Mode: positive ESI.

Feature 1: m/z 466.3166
strong (>30%): 337.2518 [C24H33O+] 412.2845 [C26H38NO3+ (3 H2O lost)] 413.2897 430.3010
medium (5-30%): 76.0399 [C2H6NO2+] 105.0682 116.0766 133.0992 145.1012 [C11H13+] 158.0811 [C7H12NO3+] 186.1355 187.1122 [C13H15O+] 189.1358 199.1473 [C15H19+] 209.1316 [C16H17+] 211.1479 [C16H19+] 217.1986 223.1480 [C17H19+] 224.1284 [C12H18NO3+] 228.1441 229.1588 [C16H21O+] 302.1620 319.2443 338.2539 410.3066 431.2965 448.3098 466.3189 [precursor]
Annotation: Likely glycocholic acid, CC(CCC(=O)NCC(=O)O)C1CCC2C3C(O)CC4CC(O)CCC4(C)C3CC(O)C12C (C26H43NO6, [M+H]+). RT 256 s.
Chance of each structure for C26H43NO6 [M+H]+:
86% glycocholic acid, CC(CCC(=O)NCC(=O)O)C1CCC2C3C(O)CC4CC(O)CCC4(C)C3CC(O)C12C
14% other

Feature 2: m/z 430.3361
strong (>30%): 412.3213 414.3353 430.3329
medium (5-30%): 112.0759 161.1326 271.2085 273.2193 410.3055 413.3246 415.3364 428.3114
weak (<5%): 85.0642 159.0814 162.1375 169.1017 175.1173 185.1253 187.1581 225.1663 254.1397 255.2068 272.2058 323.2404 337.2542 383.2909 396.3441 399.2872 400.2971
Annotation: Fragments with one fitting formula: 161.1326 C12H17+, 112.0759 C6H10NO+. RT 256 s.

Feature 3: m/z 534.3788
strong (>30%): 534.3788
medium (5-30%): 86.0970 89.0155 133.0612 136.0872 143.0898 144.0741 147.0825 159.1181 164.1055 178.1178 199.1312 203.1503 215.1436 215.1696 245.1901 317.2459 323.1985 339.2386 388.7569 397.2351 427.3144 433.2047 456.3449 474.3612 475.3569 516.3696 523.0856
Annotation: Ion formula probably C31H52NO6+. A better scan would help confirm this. RT 256 s.

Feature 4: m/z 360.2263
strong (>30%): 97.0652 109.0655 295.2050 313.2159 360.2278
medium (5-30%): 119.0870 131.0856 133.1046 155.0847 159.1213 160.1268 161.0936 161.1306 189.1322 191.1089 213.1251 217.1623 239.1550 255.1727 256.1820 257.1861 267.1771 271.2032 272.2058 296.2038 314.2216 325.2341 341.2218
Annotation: Tentative formulas, best first: C20H30N3O3+ (59% of fragment height). Fragments with one fitting formula: 155.0847 C12H11+, 131.0856 C10H11+, 109.0655 C7H9O+, 97.0652 C6H9O+. RT 257 s.

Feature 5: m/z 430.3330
strong (>30%): 412.3205 [C27H42NO2+ (H2O lost)] 430.3320 [precursor]
medium (5-30%): 161.1338 271.2067 [C19H27O+] 273.2247 399.2898 [C26H39O3+ (CH5N lost)] 410.3094 413.3241 414.3360 428.3210
weak (<5%): 143.0897 159.1165 175.1510 199.1489 400.2923 412.2532 415.3434
Annotation: Composition C27H44NO3+; not identified further. A better scan would help confirm this. RT 258 s.

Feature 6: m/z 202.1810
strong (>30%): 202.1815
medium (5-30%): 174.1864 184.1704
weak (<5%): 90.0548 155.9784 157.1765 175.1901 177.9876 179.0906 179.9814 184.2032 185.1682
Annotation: Precursor loses H2O to 184.1704, CO to 174.1864. RT 259 s.

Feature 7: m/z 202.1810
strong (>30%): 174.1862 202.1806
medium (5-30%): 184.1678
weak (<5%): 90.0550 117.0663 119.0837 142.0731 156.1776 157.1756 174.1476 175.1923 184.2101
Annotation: Composition C11H24NO2+; not identified further. A better scan would help confirm this. RT 260 s.

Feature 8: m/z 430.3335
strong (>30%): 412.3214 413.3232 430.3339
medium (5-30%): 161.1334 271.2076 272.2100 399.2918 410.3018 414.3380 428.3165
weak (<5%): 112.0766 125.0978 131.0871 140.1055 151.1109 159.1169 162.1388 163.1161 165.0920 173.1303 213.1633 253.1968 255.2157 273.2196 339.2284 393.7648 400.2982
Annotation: Ion formula probably C27H44NO3+. A better scan would help confirm this. RT 260 s.

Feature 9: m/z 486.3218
strong (>30%): 426.3014 [C27H40NO3+ (C2H4O2 lost)] 486.3213 [precursor]
medium (5-30%): 161.1339 269.1905 [C19H25O+] 271.2060 [C19H27O+] 273.2224 [C19H29O+] 379.2649 408.2903 [C27H38NO2+ (C2H6O3 lost)] 410.3060 [C27H40NO2+ (C2H4O3 lost)] 412.3240 427.3027 428.3149 [C27H42NO3+ (C2H2O2 lost)] 430.3334 [C27H44NO3+ (C2O2 lost)] 468.3095 [C29H42NO4+ (H2O lost)]
weak (<5%): 121.0659 135.0811 [C9H11O+] 145.1026 161.0984 165.0929 178.1243 255.2128 270.1931 380.2668 383.2953 [C26H39O2+] 399.2892 [C26H39O3+ (C3H5NO2 lost)] 409.2939 429.3175 472.3454
Annotation: Composition C29H44NO5+; not identified further. A better scan would help confirm this. RT 261 s.
Chance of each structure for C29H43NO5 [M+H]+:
17% CC(=O)OC12CCC3C4CC=C5CC(O)CCC5(C)C4C(=O)C3C1(C)N1CC(C)CC(O)C1C2C
83% other

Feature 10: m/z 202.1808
strong (>30%): 174.1858 [C10H24NO+ (CO lost)] 202.1808 [precursor]
medium (5-30%): 184.1707
weak (<5%): 86.0617 142.8881 156.1761 157.1774 159.9717 167.1084 175.1816 197.0101
Annotation: Likely formula C11H23NO2 ([M+H]+, ion C11H24NO2+). A better scan would help confirm this. RT 261 s.

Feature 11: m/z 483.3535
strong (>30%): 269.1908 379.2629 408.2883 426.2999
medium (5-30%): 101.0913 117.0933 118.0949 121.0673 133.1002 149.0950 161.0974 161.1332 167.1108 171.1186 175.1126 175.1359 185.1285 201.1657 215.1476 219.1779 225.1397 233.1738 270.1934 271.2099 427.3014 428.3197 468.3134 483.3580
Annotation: Ion formula probably C24H51O9+. RT 263 s.

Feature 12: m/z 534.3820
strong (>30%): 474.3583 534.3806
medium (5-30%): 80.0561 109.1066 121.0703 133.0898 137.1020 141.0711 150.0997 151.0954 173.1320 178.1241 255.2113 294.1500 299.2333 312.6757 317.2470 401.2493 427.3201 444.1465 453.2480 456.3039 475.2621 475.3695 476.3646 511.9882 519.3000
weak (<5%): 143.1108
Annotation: Ion formula probably C31H52NO6+. A better scan would help confirm this. RT 263 s.

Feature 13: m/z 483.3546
strong (>30%): 121.0651 [C8H9O+] 161.1321 [C12H17+] 271.2067 410.3027 [C24H42O5+•] 428.3144
medium (5-30%): 117.0930 123.0803 [C8H11O+] 128.0677 147.0795 [C10H11O+] 149.0983 156.1018 162.1277 175.1286 175.1529 179.1175 186.1510 233.1782 240.0957 242.1900 269.1937 327.9295 379.2582 381.2832 [C19H41O7+] 399.2886 408.2982 426.3002 481.2716 483.3581
Annotation: Composition C24H51O9+; not identified further. A better scan would help confirm this. RT 265 s.

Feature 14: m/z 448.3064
strong (>30%): 337.2539 430.2962 448.3097
medium (5-30%): 76.0399 147.1147 158.0850 159.1241 165.1275 211.1544 217.1622 227.1837 229.1613 237.1653 239.1797 255.1685 271.1938 279.2143 281.1948 283.2135 295.2393 309.2617 319.2120 319.2427 337.2191 338.2509 355.2648 412.2823 431.2979
Annotation: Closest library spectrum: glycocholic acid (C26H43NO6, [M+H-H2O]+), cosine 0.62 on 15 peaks; too weak to name it. Precursor loses H2O to 430.2962. Fragments with one fitting formula: 165.1275 C11H17O+, 76.0399 C2H6NO2+. RT 267 s.

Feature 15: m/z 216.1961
strong (>30%): 174.1855 [C10H24NO+ (C2H2O lost)] 216.1951 [precursor]
medium (5-30%): 175.1919 198.1844 [C12H24NO+ (H2O lost)]
weak (<5%): 86.0621 87.0452 95.0853 118.8847 150.1552 157.1791 163.9845 169.9514 173.0703 186.0935 198.1457 212.9566
Annotation: Likely formula C12H25NO2 ([M+H]+, ion C12H26NO2+). A better scan would help confirm this. RT 267 s.
Chance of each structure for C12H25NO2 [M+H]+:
9% CC(=O)NCCCCCCCCCCO (in silico)
5% CCCCCCCCN(CCO)C(C)=O (in silico)
86% other

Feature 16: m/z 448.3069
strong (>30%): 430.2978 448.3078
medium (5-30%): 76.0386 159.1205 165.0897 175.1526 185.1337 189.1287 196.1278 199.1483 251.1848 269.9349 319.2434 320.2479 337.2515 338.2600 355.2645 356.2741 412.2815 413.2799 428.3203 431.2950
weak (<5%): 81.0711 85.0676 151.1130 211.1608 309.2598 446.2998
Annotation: Ion formula probably C26H42NO5+. A better scan would help confirm this. RT 268 s.

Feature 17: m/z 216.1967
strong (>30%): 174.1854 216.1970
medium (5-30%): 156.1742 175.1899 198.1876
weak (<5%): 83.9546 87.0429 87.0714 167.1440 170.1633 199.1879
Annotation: Tentative formulas, best first: C12H26NO2+ (36% of fragment height). Assuming C12H26NO2+: peaks explained: 174.1854 C10H24NO+, 156.1742 C10H22N+, 87.0429 C4H7O2+. Precursor loses C2H2O to 174.1854, C2H4O2 to 156.1742. RT 269 s.

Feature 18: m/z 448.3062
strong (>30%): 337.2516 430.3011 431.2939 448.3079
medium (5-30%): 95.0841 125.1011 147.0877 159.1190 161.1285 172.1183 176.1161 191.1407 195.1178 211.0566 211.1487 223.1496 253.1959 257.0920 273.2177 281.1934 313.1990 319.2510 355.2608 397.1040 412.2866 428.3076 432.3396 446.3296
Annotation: Composition C26H42NO5+; not identified further. RT 269 s.

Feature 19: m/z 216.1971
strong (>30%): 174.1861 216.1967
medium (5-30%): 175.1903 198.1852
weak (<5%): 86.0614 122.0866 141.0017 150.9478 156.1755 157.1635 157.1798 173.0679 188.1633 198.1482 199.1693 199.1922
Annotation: Composition C12H26NO2+; not identified further. A better scan would help confirm this. RT 269 s.

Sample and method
Sample origin: Homo sapiens
Instrument: maXis
Study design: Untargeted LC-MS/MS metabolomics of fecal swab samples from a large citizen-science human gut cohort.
Clinical group: healthy
Material: feces
Extract: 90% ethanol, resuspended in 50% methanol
Study: AmericanGut3K dataset
MassIVE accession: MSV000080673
